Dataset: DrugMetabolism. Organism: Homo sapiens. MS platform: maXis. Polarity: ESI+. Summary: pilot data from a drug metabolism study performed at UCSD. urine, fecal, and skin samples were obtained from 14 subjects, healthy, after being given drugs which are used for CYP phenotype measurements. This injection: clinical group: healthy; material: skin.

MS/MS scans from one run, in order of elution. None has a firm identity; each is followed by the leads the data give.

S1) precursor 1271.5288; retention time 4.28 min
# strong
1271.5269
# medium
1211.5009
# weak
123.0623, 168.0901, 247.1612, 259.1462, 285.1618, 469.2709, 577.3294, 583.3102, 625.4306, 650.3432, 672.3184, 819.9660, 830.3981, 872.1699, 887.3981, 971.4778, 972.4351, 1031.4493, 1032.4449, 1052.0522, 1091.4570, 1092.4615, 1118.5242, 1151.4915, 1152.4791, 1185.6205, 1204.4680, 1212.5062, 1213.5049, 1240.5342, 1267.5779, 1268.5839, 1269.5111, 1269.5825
Precursor loses C2H4O2 to 1211.5009, C6H12O6 to 1091.4570. No confident formula. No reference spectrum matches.

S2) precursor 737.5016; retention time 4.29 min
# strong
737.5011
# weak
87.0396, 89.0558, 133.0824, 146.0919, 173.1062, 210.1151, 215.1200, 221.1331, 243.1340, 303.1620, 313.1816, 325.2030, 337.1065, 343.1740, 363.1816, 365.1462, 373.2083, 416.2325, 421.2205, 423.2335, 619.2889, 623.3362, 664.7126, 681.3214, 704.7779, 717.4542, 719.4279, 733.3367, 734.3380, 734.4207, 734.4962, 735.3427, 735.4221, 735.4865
Tentative composition C36H74NaO13+. Another ion of the same compound would help confirm this.

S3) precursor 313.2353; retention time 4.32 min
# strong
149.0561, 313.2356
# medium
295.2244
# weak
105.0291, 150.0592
The ion is C18H33O4+. This scan alone may not settle the call.

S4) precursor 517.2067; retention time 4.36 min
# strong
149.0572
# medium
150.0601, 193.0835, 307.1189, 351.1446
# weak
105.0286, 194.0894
Tentative composition C27H33O10+. Another ion of the same compound would help confirm this. Much of the strong signal is not assigned to this ion.

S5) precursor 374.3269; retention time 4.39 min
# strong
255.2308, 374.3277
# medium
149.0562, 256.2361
Likely formula C21H44NO4 ([M]+, ion C21H44NO4+).
Annotated peaks: 255.2308 = C16H31O2+ | 374.3277 = C21H44NO4+ precursor
Possible structures for C21H44NO4 [M]+ (probability): bis(2-hydroxyethyl)-methyl-(2-tetradecanoyloxyethyl)azanium, CCCCCCCCCCCCCC(=O)OCC[N+](C)(CCO)CCO 51% | something else 49%

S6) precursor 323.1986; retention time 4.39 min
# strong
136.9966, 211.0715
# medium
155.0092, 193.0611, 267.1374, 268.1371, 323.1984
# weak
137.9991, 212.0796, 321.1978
Tentative composition C15H32O5P+. This scan alone may not settle the call.

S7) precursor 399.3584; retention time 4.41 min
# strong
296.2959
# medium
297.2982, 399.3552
Likely pendecamaine, CCCCCCCCCCCCCCCC(=O)NCCC[N+](C)(C)CC(=O)[O-] or a close isomer (C23H46N2O3, [M+H]+). Likely class: Carboxylic acids and derivatives.
Annotated peaks: 296.2959 = C19H38NO+ | 399.3552 = C23H47N2O3+ precursor
Possible structures for C23H46N2O3 [M+H]+ (probability): pendecamaine, CCCCCCCCCCCCCCCC(=O)NCCC[N+](C)(C)CC(=O)[O-] 80% | something else 20%

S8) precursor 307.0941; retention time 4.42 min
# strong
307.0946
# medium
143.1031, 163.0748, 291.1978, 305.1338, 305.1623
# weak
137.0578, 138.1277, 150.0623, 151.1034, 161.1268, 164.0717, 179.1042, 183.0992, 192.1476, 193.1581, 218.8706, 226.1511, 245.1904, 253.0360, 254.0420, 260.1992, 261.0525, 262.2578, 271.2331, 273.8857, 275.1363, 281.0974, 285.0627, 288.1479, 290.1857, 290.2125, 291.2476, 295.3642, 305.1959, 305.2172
Tentative composition C17H16NaO4+. This scan alone may not settle the call.
